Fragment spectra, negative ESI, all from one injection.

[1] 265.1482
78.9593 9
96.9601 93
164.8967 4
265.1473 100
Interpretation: Ion C12H25O4S-, likely [M-H]- of C12H26O4S; structure open. Class: Organic sulfuric acids and derivatives. Estimated probability 0.71. Retention time: 20.9 min. Energy setting: 40.
Peak assignments: m/z 265.1473 C12H25O4S- (precursor); m/z 96.9601 HO4S- loss of C12H24
Candidates for C12H26O4S [M-H]-, with the chance of each: Dodecyl sulfate, CCCCCCCCCCCCOS(=O)(=O)O 30%; other 70%

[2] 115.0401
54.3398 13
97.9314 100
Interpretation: Best ion formula, uncertain: C5H7O3-. A better scan would help confirm this. The spectrum may be mixed. Retention time: 20.9 min. Energy setting: 40.

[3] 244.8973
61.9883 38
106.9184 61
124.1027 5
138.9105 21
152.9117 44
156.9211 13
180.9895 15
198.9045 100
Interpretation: Likely inorganic or metal-containing ion. Estimated probability 0.80. Retention time: 20.9 min. Energy setting: 40.

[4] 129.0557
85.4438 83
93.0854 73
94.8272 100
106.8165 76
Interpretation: Ion formula C6H9O3-; adduct and structure open. A better scan would help confirm this. The spectrum may be mixed. Retention time: 20.9 min. Energy setting: 40.

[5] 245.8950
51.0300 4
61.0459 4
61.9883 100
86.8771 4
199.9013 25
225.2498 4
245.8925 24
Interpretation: Likely inorganic or metal-containing ion. A better scan would help confirm this. Estimated probability 0.78. Retention time: 20.9 min. Energy setting: 40.

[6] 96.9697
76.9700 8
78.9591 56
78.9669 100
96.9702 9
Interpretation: Likely inorganic or metal-containing ion. Estimated probability 0.80. Retention time: 21.0 min. Energy setting: 40.

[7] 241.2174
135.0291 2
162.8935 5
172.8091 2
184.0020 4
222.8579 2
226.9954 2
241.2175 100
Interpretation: Ion C15H29O2-, likely [M-H]- of C15H30O2; structure open. Retention time: 21.0 min. Energy setting: 40.

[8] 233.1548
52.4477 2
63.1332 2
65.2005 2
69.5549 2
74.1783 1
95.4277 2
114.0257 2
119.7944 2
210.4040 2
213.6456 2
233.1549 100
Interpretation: Best ion formula, uncertain: C15H21O2-. A better scan would help confirm this. Retention time: 21.0 min. Energy setting: 40.

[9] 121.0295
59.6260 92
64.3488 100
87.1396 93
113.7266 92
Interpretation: Ion formula C7H5O2-; adduct and structure open. Possibly formed in the source. Much of the strong signal is not assigned to this ion. Retention time: 21.0 min. Energy setting: 40.

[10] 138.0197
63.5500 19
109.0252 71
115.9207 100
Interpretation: Ion C6H4NO3-, likely [M-H]- of C6H5NO3; structure open. Much of the strong signal is not assigned to this ion. Retention time: 21.0 min. Energy setting: 40.

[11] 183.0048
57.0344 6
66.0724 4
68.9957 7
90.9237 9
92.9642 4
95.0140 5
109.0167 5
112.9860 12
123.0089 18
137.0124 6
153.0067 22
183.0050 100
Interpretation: Ion C6H3N2O5-, likely [M-H]- of C6H4N2O5; structure open. The spectrum may be mixed. Retention time: 21.0 min. Energy setting: 40.

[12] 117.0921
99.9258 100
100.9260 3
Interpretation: Best ion formula, uncertain: C6H13O2-. The spectrum may be mixed. Retention time: 21.0 min. Energy setting: 40.

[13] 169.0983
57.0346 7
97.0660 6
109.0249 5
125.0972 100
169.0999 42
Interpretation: Ion formula C8H13N2O2-; adduct and structure open. The spectrum may be mixed. Retention time: 21.0 min. Energy setting: 40.

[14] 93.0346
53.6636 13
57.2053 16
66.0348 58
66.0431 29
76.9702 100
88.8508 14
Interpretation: Best ion formula, uncertain: C6H5O-. Much of the strong signal is not assigned to this ion. Retention time: 21.0 min. Energy setting: 40.

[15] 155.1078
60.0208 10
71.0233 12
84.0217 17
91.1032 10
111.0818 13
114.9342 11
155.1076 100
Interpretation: Best ion formula, uncertain: C9H15O2-. Estimated probability 0.90. Retention time: 21.0 min. Energy setting: 40.
Peak assignments: m/z 155.1076 C9H15O2- (precursor); m/z 111.0818 C7H11O- loss of C2H4O

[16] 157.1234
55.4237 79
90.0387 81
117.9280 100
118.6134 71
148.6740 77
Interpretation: Ion formula C9H17O2-; adduct and structure open. A better scan would help confirm this. Much of the strong signal is not assigned to this ion. Retention time: 21.0 min. Energy setting: 40.

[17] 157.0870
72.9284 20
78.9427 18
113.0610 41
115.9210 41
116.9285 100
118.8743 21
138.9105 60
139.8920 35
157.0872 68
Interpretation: Ion C8H13O3-, likely [M-H]- of C8H14O3; structure open. The spectrum may be mixed. Retention time: 21.1 min. Energy setting: 40.

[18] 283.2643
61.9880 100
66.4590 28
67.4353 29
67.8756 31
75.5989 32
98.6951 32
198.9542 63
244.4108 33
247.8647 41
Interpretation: Best ion formula, uncertain: C18H35O2-. Much of the strong signal is not assigned to this ion. Retention time: 21.1 min. Energy setting: 40.

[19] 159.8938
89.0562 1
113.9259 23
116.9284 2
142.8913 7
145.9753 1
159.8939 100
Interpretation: Likely inorganic or metal-containing ion. Estimated probability 0.80. Retention time: 21.1 min. Energy setting: 40.

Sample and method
Mass spectrometer: Thermo Q Exactive HF-X Orbitrap
Preparation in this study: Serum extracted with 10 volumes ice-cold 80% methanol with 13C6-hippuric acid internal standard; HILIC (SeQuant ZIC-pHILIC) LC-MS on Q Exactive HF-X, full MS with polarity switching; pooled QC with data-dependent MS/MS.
This injection: method: negative ion data-dependent MS/MS; run type: pooled QC; material: Blood (serum); chromatography: HILIC; SeQuant ZIC- pHILIC (150 x 2.1mm,5um)
Dataset: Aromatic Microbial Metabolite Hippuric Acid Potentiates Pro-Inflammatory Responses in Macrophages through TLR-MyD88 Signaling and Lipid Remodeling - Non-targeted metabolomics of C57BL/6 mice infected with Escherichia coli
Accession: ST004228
